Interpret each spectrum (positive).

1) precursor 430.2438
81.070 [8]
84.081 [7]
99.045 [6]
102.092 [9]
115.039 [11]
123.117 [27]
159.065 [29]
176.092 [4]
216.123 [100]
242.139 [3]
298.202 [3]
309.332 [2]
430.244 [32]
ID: Likely COC(=O)CCC(=O)OCCN1C(C)(C)CC(OC(=O)CCC(=O)OC)CC1(C)C (C21H35NO8, [M+H]+). Class: Carboxylic acids and derivatives. Retention 3.2 min.
Candidates for C21H35NO8 [M+H]+, with the chance of each: COC(=O)CCC(=O)OCCN1C(C)(C)CC(OC(=O)CCC(=O)OC)CC1(C)C (0.77); not listed (0.23)

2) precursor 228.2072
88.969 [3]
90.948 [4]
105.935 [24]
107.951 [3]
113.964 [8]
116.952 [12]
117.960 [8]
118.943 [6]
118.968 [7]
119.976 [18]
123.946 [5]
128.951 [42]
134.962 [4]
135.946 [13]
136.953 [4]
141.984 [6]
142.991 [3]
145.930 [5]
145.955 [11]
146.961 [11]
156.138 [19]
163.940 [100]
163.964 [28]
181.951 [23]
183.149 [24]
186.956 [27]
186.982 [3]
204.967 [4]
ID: Reads as inorganic or metal-containing ion. Retention 4.0 min.

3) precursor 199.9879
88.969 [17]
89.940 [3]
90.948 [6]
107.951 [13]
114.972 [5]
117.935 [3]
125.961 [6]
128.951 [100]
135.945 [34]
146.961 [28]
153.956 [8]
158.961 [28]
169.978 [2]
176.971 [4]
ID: Reads as inorganic or metal-containing ion. Retention 3.0 min.

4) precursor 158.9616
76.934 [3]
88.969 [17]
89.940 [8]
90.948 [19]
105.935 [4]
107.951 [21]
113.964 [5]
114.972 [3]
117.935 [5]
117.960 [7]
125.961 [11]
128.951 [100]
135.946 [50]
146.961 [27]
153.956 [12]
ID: Reads as inorganic or metal-containing ion. Retention 3.6 min.

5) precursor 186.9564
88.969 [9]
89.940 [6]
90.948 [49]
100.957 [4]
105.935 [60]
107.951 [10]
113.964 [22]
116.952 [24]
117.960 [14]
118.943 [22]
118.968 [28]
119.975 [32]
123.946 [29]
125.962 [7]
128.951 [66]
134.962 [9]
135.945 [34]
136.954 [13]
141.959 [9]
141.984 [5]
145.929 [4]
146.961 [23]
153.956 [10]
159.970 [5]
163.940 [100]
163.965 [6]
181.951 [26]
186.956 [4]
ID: Reads as inorganic or metal-containing ion. Retention 3.2 min.

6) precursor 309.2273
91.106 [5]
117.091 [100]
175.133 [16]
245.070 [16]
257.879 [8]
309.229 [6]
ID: Tentatively PPG (5), CC(O)COC(C)COC(C)COC(C)COC(C)CO (C15H32O6, [M+H]+). Class: Organooxygen compounds. Retention 3.7 min.
Candidates for C15H32O6 [M+H]+, with the chance of each: PPG (5), CC(O)COC(C)COC(C)COC(C)COC(C)CO (0.65); CC(O)COC(C)COCC(C)OCC(C)OCC(C)O (0.09); CC(O)COCC(C)OC(C)COCC(C)OC(C)CO (0.07); CC(O)COCCOCCCCOCC(C)OCC(C)O (0.04); not listed (0.15)

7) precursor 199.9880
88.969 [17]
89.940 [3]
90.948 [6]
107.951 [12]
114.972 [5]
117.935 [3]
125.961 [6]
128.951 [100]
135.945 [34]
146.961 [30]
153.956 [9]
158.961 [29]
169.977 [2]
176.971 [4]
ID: Reads as inorganic or metal-containing ion. Retention 3.4 min.

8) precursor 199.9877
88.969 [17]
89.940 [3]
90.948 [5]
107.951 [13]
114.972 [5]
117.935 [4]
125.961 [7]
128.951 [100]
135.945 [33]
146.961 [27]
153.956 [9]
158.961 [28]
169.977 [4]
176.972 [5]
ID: Reads as inorganic or metal-containing ion. Retention 4.0 min.

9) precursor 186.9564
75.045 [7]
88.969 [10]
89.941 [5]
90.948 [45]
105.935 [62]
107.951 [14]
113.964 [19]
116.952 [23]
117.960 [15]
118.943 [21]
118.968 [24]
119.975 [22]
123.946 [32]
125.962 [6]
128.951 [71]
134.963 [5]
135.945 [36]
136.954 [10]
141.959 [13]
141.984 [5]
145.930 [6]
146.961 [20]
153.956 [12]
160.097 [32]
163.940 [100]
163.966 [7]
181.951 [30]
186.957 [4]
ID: Reads as inorganic or metal-containing ion. Retention 2.8 min.

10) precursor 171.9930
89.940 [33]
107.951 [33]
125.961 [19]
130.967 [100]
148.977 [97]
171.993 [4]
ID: Reads as inorganic or metal-containing ion. Retention 2.8 min.

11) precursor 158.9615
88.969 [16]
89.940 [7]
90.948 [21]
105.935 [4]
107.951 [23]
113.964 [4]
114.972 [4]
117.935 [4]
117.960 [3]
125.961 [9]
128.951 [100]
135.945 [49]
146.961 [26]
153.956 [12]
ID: Reads as inorganic or metal-containing ion. Retention 2.9 min.

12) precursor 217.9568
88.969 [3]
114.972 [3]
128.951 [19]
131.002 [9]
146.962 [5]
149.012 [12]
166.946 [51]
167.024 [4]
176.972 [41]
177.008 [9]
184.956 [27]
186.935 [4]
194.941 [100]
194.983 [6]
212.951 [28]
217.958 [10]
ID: Reads as inorganic or metal-containing ion. Retention 2.9 min.

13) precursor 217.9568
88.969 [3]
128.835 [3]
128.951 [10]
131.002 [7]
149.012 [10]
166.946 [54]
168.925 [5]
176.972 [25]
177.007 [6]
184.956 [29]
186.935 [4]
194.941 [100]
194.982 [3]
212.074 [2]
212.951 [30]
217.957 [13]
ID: Reads as inorganic or metal-containing ion. Retention 2.5 min.

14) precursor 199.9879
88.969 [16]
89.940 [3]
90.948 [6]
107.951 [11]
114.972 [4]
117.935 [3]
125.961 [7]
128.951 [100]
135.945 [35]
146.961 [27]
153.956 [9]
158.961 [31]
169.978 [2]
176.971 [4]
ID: Reads as inorganic or metal-containing ion. Retention 2.5 min.

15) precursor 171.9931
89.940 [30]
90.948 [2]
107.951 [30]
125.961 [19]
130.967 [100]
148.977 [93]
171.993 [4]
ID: Reads as inorganic or metal-containing ion. Retention 3.3 min.

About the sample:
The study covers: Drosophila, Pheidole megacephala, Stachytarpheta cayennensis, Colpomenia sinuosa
MS platform: Q Exactive
Latitude and longitude as deposited: 21.63 N, 158.05 W
Method: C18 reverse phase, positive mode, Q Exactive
Extract: methanol-water (7:3)
Data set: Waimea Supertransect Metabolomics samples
